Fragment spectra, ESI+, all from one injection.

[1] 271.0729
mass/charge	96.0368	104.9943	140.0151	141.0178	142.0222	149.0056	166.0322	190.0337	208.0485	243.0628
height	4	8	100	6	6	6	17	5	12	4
annotation	-	-	C6H6NOS+	-	-	C8H5OS+	C8H8NOS+	-	-	-
What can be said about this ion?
Likely 3-(Cystein-S-yl)paracetamol, CC(=O)Nc1ccc(O)c(SCC(N)C(=O)O)c1 (C11H14N2O4S, [M+H]+). Class: Carboxylic acids and derivatives. Retention time: 0.5 min.
Chance of each structure for C11H14N2O4S [M+H]+: 3-(Cystein-S-yl)paracetamol, CC(=O)Nc1ccc(O)c(SCC(N)C(=O)O)c1, p=72%; other, p=28%

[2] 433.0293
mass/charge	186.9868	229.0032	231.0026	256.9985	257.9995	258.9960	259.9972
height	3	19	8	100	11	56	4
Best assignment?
Likely formula C15H14Cl2N4O7 ([M+H]+, ion C15H15Cl2N4O7+). Retention time: 2.6 min.
Chance of each structure for C15H14Cl2N4O7 [M+H]+: Nc1nc(=O)c(-c2cccc(Cl)c2Cl)nn1C1OC(C(=O)O)C(O)C(O)C1O, p=11%; Nc1nnc(-c2cccc(Cl)c2Cl)c(=O)n1C1OC(C(=O)O)C(O)C(O)C1O (in silico), p=4%; other, p=85%

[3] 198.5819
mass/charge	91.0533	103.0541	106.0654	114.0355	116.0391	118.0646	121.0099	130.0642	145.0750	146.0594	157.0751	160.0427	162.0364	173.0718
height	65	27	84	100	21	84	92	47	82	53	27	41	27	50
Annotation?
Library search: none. Formula: undetermined. Retention time: 3.3 min.

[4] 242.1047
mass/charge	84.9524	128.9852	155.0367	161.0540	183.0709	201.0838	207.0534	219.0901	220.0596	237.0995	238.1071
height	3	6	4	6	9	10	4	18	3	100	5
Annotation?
Reads as metal adduct ion. Retention time: 4.8 min.

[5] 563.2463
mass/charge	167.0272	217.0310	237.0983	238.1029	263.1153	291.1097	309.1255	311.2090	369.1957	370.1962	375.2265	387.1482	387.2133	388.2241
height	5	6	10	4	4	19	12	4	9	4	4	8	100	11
annotation	-	C6H10NaO7+	-	-	-	-	C23H17O+	-	-	-	C24H32NaO2+	-	C21H32NaO5+	C23H32O5+•
What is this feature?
Ion formula probably C27H40NaO11+. Retention time: 4.9 min.

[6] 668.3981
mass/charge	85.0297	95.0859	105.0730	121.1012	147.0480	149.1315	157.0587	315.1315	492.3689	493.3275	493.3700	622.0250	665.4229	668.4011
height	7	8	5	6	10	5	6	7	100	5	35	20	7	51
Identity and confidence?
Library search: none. Formula: undetermined. By mass alone: 149.1315 C11H17+, 121.1012 C9H13+, 95.0859 C7H11+. Retention time: 5.2 min.

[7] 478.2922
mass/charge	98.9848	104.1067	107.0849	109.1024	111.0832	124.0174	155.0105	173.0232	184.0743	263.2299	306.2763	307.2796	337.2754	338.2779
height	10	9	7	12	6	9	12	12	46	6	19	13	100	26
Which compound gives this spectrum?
Ion formula C23H45NO7P+; adduct and structure open. Retention time: 6.2 min.

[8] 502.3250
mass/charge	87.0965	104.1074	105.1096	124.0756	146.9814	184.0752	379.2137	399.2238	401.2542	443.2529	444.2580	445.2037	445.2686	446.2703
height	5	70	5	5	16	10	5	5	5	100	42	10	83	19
annotation	-	C5H14NO+	-	C7H10NO+	C2H5NaO4P+	-	-	C19H37NaO5P+	-	C21H41NaO6P+ loss of C3H9N	-	-	C21H43NaO6P+ loss of C3H7N	-
Annotation?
Likely formula C24H50NO6P ([M+Na]+, ion C24H50NNaO6P+). Class: Glycerophospholipids. Retention time: 6.8 min.

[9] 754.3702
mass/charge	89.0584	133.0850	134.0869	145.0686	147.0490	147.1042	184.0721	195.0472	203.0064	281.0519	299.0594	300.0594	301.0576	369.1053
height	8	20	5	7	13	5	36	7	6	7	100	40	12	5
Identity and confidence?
Reads as siloxane background ion. Retention time: 7.4 min.

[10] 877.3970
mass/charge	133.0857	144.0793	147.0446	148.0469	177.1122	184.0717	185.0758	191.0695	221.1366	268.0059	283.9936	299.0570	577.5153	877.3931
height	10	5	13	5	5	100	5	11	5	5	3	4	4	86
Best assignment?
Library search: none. Formula: undetermined. By mass alone: 144.0793 C10H10N+, 133.0857 C6H13O3+. Retention time: 9.4 min.

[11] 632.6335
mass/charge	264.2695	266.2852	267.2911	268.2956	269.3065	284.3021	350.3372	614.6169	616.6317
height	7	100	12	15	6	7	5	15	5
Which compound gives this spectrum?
Ion formula probably C42H82NO2+. A better scan would help confirm this. Retention time: 10.8 min.

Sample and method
Sample origin: Homo sapiens
Instrument: maXis
Run details: material: plasma
Study: S aureus infection biomarkers
Tags: GNPS, Metabolomics, plasma, human
